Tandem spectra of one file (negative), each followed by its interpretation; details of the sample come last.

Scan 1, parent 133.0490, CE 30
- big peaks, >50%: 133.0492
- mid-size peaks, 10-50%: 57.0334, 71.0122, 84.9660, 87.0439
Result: Best ion formula, uncertain: C5H9O4-. (p = 0.80). Observed at 8.3 min.
Annotated peaks: 57.0334: C3H5O- (loss of C2H4O3) | 71.0122: C3H3O2- (loss of C2H6O2) | 87.0439: C4H7O2- (loss of CH2O2) | 133.0492: precursor

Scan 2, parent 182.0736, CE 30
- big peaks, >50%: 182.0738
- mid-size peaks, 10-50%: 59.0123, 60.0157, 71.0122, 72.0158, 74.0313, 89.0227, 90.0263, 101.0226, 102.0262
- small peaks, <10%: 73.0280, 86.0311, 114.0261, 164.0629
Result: Ion formula C6H13O6-; adduct and structure open. What was isolated is the M+1 isotope of that ion. Observed at 8.0 min.

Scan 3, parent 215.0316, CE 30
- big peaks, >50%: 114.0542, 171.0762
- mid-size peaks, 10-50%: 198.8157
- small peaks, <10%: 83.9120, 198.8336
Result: Best ion formula, uncertain: C5H12O7P-. Observed at 8.2 min.

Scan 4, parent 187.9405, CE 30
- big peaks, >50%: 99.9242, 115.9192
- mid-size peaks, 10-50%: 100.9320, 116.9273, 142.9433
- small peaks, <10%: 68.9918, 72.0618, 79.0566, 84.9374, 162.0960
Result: Likely inorganic or metal-containing ion. (p = 0.80). Observed at 8.1 min.

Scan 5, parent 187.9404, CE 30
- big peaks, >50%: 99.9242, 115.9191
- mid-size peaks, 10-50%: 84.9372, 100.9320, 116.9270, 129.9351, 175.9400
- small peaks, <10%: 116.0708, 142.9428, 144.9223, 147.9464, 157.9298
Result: Likely inorganic or metal-containing ion. (p = 0.80). Observed at 8.3 min.

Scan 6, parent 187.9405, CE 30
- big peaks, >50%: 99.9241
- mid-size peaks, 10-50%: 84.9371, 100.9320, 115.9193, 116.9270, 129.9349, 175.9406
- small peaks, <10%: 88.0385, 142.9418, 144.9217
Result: Likely inorganic or metal-containing ion. (p = 0.80). Observed at 8.2 min.

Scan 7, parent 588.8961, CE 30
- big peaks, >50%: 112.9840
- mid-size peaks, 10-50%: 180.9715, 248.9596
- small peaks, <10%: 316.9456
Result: Likely inorganic or metal-containing ion. (p = 0.80). Observed at 7.9 min.

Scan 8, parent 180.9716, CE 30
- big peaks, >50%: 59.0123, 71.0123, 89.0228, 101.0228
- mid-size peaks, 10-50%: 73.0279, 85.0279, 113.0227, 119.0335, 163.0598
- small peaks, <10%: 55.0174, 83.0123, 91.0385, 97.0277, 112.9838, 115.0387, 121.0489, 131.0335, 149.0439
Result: Tentative formulas, best first: C4H6O4PS- 0.23. The spectrum may be mixed. Observed at 8.0 min.

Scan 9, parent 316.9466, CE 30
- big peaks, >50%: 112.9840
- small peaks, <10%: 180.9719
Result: Likely salt cluster ion: C5HO6F6Na2-. A better scan would help confirm this. (p = 0.88). Observed at 7.9 min.

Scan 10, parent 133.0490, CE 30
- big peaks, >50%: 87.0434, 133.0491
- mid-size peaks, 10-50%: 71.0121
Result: Best ion formula, uncertain: C5H9O4-. (p = 0.90). Observed at 8.2 min.
Annotated peaks: 71.0121: C3H3O2- (loss of C2H6O2) | 87.0434: C4H7O2- (loss of CH2O2) | 133.0491: precursor

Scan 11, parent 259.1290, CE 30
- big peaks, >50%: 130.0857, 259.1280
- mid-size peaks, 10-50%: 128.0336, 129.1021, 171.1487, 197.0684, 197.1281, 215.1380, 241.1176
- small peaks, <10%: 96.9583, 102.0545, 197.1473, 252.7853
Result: [M-H]- of C11H20N2O5; a weak lead is Leu-Glu, CC(C)CC(N)C(=O)NC(CCC(=O)O)C(=O)O or something close to it. (p = 0.68). Observed at 8.1 min.
Annotated peaks: 102.0545: C4H8NO2- | 128.0336: C5H6NO3- | 129.1021: C6H13N2O- | 130.0857: C6H12NO2- | 171.1487: C9H19N2O- (loss of C2O4) | 197.1281: C10H17N2O2- (loss of CH2O3) | 215.1380: C10H19N2O3- (loss of CO2) | 241.1176: C11H17N2O4- (loss of H2O) | 259.1280: precursor
Possible structures for C11H20N2O5 [M-H]- (probability): Leu-Glu, CC(C)CC(N)C(=O)NC(CCC(=O)O)C(=O)O: 10% | Isoleucylglutamate, CCC(C)C(N)C(=O)NC(CCC(=O)O)C(=O)O: 7% | not listed: 83%

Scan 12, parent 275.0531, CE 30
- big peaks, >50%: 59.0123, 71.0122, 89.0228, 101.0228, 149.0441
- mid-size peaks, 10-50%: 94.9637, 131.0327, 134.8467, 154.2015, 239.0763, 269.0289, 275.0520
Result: Best ion formula, uncertain: C8H16ClO8-. (p = 0.52). Observed at 8.3 min.
Annotated peaks: 59.0123: C2H3O2- | 71.0122: C3H3O2- | 89.0228: C3H5O3- | 101.0228: C4H5O3- | 131.0327: C5H7O4- | 149.0441: C5H9O5- | 239.0763: C8H15O8- (loss of HCl) | 275.0520: precursor
Possible structures for C8H16O8 [M+Cl]- (probability): OCC(O)C(O)C1OC(O)(CO)C(O)C1O: 30% | OCC(O)C1OC(O)C(O)(CO)C(O)C1O: 4% | glycero-galacto-Octulose, OCC(O)C1OC(O)(CO)C(O)C(O)C1O: 3% | not listed: 63%

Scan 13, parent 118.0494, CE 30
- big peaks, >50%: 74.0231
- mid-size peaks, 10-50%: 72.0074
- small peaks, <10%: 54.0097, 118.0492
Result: Ion C4H8NO3-, likely [M-H]- of C4H9NO3; structure open. A better scan would help confirm this. (p = 0.85). Observed at 8.4 min.
Annotated peaks: 72.0074: C2H2NO2- (loss of C2H6O) | 74.0231: C2H4NO2- (loss of C2H4O) | 118.0492: precursor
Possible structures for C4H9NO3 [M-H]- (probability): threonine, CC(O)C(N)C(=O)O: 33% | 2,3-dihydroxybutanamide, CC(O)C(O)C(N)=O: 14% | O-methylserine, COCC(N)C(=O)O: 8% | not listed: 45%

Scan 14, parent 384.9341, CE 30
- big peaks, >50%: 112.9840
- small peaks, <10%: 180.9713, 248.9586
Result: Likely salt cluster ion: C6O6F9Na2-. (p = 0.96). Observed at 7.9 min.

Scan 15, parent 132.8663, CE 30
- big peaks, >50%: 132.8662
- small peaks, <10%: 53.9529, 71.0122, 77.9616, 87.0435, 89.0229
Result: Unassigned. The spectrum may be mixed. Observed at 8.3 min.

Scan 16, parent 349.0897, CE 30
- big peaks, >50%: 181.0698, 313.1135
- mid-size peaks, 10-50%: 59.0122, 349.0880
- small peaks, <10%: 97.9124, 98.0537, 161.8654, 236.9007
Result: Neutral losses: HCl to 313.1135. Fragments with one fitting formula: 59.0122 C2H3O2-. Tentative formulas, best first: C11H22ClO10- 0.13. Observed at 8.3 min.

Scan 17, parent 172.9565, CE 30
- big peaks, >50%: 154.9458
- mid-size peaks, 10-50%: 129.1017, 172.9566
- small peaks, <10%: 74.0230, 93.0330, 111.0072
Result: Likely inorganic or metal-containing ion. (p = 0.80). Observed at 8.1 min.

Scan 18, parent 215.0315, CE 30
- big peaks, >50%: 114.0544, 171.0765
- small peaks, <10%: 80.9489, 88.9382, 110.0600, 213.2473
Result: Best ion formula, uncertain: C5H12O7P-. Observed at 8.3 min.

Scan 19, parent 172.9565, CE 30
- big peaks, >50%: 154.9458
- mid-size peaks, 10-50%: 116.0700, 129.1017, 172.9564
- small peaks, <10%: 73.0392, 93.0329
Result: Likely inorganic or metal-containing ion. (p = 0.80). Observed at 8.2 min.

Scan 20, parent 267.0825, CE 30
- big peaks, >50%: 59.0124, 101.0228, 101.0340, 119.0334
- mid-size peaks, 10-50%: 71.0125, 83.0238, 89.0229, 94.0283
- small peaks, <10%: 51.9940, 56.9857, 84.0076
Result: [M+HCOO]- of C7H14N2O6; a weak lead is 2-(carbamoylamino)-2-deoxy-galactopyranose, NC(=O)NC1C(O)OC(CO)C(O)C1O or something close to it. Likely class: Organooxygen compounds. (p = 0.51). Observed at 8.1 min.
Annotated peaks: 59.0124: C2H3O2- | 71.0125: C3H3O2- | 83.0238: C3H3N2O- | 84.0076: C3H2NO2- | 89.0229: C3H5O3- | 94.0283: C5H4NO- | 101.0228: C4H5O3- | 101.0340: C3H5N2O2- | 119.0334: C4H7O4-
Possible structures for C7H14N2O6 [M+HCOO]- (probability): 2-(carbamoylamino)-2-deoxy-galactopyranose, NC(=O)NC1C(O)OC(CO)C(O)C1O: 25% | Antibiotic SF 1933, NC(=O)NC(C=O)C(O)C(O)C(O)CO: 14% | NC(=O)NC1OC(CO)C(O)C(O)C1O: 7% | NC(=O)C1(O)OC(CO)C(O)C(O)C1N: 5% | not listed: 49%

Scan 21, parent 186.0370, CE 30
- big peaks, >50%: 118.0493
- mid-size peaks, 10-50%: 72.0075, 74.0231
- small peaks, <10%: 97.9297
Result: Best ion formula, uncertain: C5H9NNaO5-. This ion alone may not settle the call. (p = 0.61). Observed at 8.4 min.
Annotated peaks: 72.0075: C2H2NO2- | 74.0231: C2H4NO2- | 118.0493: C4H8NO3- (loss of CHNaO2)

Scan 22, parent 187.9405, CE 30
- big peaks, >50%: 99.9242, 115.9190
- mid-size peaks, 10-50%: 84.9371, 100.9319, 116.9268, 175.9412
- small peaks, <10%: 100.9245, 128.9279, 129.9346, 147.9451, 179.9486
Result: Likely inorganic or metal-containing ion. (p = 0.80). Observed at 8.1 min.

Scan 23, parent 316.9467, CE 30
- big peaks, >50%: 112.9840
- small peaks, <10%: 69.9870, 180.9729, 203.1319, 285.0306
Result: Likely inorganic or metal-containing ion. (p = 0.65). Observed at 8.0 min.

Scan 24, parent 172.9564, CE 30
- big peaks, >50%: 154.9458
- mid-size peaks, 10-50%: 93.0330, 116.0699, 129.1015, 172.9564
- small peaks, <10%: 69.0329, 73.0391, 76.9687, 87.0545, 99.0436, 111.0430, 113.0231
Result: Likely inorganic or metal-containing ion. (p = 0.80). Observed at 8.0 min.

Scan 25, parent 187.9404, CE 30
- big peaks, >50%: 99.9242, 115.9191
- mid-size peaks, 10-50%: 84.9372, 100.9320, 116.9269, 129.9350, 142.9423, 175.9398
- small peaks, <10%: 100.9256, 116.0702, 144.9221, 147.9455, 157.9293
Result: Likely inorganic or metal-containing ion. (p = 0.80). Observed at 8.3 min.

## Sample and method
Mass spectrometer: Thermo Q Exactive Plus Orbitrap
Run type: pooled QC
Method: HILIC, negative mode
This injection: material: Jejunum
Data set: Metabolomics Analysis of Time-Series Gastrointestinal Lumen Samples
